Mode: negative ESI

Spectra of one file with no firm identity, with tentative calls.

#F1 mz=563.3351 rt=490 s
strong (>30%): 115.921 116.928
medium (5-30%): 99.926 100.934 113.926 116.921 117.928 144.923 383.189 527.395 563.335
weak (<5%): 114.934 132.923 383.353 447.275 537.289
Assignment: Ion formula probably C28H52O9P-. A better scan would help confirm this. Some main peaks are unassigned, so the spectrum may be mixed.

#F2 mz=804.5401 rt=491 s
strong (>30%): 768.564 [C43H78NO10- (loss of HCl)] 804.543 [C43H79ClNO10- (precursor)]
medium (5-30%): 89.024 [C3H5O3-] 281.249 [C18H33O2-] 744.558
weak (<5%): 59.014 [C2H3O2-] 71.014 [C3H3O2-] 101.025 [C4H5O3-] 113.025 [C5H5O3-] 119.035 [C4H7O4-] 179.056 [C6H11O6-] 255.233 [C16H31O2-] 322.276 [C20H36NO2-] 588.500 [C37H66NO4-]
Assignment: Probably HexCer 37:3;O4, C43H79NO10, as [M+Cl]-.

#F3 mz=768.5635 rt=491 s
strong (>30%): 768.564 [C43H78NO10- (precursor)]
medium (5-30%): 59.014 [C2H3O2-] 71.014 [C3H3O2-] 89.024 [C3H5O3-] 101.025 [C4H5O3-] 113.025 [C5H5O3-] 119.035 [C4H7O4-] 179.056 [C6H11O6-] 279.233 [C18H31O2-] 281.249 [C18H33O2-] 322.275 [C20H36NO2-] 588.501 [C37H66NO4- (loss of C6H12O6)]
weak (<5%): 58.006 72.993 [C2HO3-] 85.030 [C4H5O2-] 87.009 [C3H3O3-] 98.025 [C4H4NO2-] 131.035 [C5H7O4-] 143.035 [C6H7O4-] 149.046 [C5H9O5-] 161.046 [C6H9O5-] 251.238 [C17H31O-] 297.243 [C18H33O3-] 350.270 [C21H36NO3-] 388.323 [C25H42NO2-] 406.332 [C25H44NO3-] 570.490 [C37H64NO3- (loss of C6H14O7)] 606.512 [C37H68NO5- (loss of C6H10O5)] 732.342
Assignment: Likely formula C43H79NO10 ([M-H]-, ion C43H78NO10-).

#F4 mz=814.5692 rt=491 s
strong (>30%): 768.565 [C43H78NO10- (loss of CH2O2)]
medium (5-30%): 59.014 [C2H3O2-] 71.014 [C3H3O2-] 78.959 89.024 [C3H5O3-] 101.025 [C4H5O3-] 119.035 [C4H7O4-] 179.892 196.895 255.234 [C16H31O2-] 279.233 [C18H31O2-] 588.502
weak (<5%): 113.024 [C5H5O3-] 152.996 179.055 322.275 [C20H36NO2-] 754.393
Assignment: Ion formula probably C44H80NO12-.

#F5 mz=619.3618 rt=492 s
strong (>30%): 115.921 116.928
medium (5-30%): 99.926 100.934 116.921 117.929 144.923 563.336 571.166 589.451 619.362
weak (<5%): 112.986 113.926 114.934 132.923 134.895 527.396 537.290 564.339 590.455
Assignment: The ion is C31H56O10P-. A better scan would help confirm this. Some main peaks are unassigned, so the spectrum may be mixed.

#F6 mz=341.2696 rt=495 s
strong (>30%): 267.269 [C18H35O- (loss of C2H2O3)] 269.285 [C18H37O- (loss of C2O3)]
Assignment: Likely formula C20H38O4 ([M-H]-, ion C20H37O4-).
Structure candidates for C20H38O4 [M-H]-, most likely first: 2-octadecoxy-2-oxoacetic acid, CCCCCCCCCCCCCCCCCCOC(=O)C(=O)O, p=49%; none of these, p=51%

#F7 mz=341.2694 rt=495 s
strong (>30%): 341.269 [C20H37O4- (precursor)]
medium (5-30%): 313.275 [C19H37O3- (loss of CO)] 314.278
Assignment: Likely formula C20H38O4 ([M-H]-, ion C20H37O4-).

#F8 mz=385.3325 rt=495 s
strong (>30%): 385.333 [C23H45O4- (precursor)]
medium (5-30%): 72.993 [C2HO3-]
weak (<5%): 75.009 [C2H3O3-]
Assignment: Likely formula C23H46O4 ([M-H]-, ion C23H45O4-). Class: Fatty Acyls.
Structure candidates for C23H46O4 [M-H]-, most likely first: CCCCCCCCCCCCCCCCCCCCC(O)C(O)C(=O)O (in silico), p=14%; CC(C)CCCC(C)CCCC(C)CCCC(C)CCC(O)C(O)C(=O)O (in silico), p=5%; none of these, p=81%

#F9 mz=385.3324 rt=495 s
strong (>30%): 385.333 [C23H45O4- (precursor)]
medium (5-30%): 72.993 [C2HO3-]
weak (<5%): 75.009 [C2H3O3-]
Assignment: Likely formula C23H46O4 ([M-H]-, ion C23H45O4-). Class: Fatty Acyls.
Structure candidates for C23H46O4 [M-H]-, most likely first: CCCCCCCCCCCCCCCCCCCCC(O)C(O)C(=O)O (in silico), p=14%; CC(C)CCCC(C)CCCC(C)CCCC(C)CCC(O)C(O)C(=O)O (in silico), p=5%; none of these, p=81%

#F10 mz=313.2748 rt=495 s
strong (>30%): 267.269 [C18H35O- (loss of CH2O2)] 269.285 [C18H37O- (loss of CO2)]
medium (5-30%): 313.275 [C19H37O3- (precursor)]
Assignment: The ion is C19H37O3-.

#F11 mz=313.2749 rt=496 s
strong (>30%): 267.270 [C18H35O- (loss of CH2O2)] 269.285 [C18H37O- (loss of CO2)]
medium (5-30%): 313.275 [C19H37O3- (precursor)]
Assignment: The ion is C19H37O3-.

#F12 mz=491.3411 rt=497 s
strong (>30%): 96.960 [HO4S-] 491.342 [C26H51O6S- (precursor)]
medium (5-30%): 411.385 [C26H51O3- (loss of SO3)]
Assignment: The ion is C26H51O6S-.

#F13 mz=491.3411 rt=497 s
strong (>30%): 96.960 [HO4S-] 491.343 [C26H51O6S- (precursor)]
medium (5-30%): 411.385 [C26H51O3- (loss of SO3)]
Assignment: The ion is C26H51O6S-.

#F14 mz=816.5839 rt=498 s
strong (>30%): 770.578 [C43H80NO10- (loss of CH2O2)] 816.584 [C44H82NO12- (precursor)]
medium (5-30%): 771.581 772.584
Assignment: Ion formula probably C44H82NO12-.

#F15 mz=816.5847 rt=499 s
strong (>30%): 770.580 [C43H80NO10- (loss of CH2O2)]
medium (5-30%): 89.024 [C3H5O3-]
Assignment: Ion formula probably C44H82NO12-.

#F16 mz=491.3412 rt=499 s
strong (>30%): 96.960 [HO4S-] 491.342 [C26H51O6S- (precursor)]
medium (5-30%): 411.385 [C26H51O3- (loss of SO3)]
Assignment: The ion is C26H51O6S-.
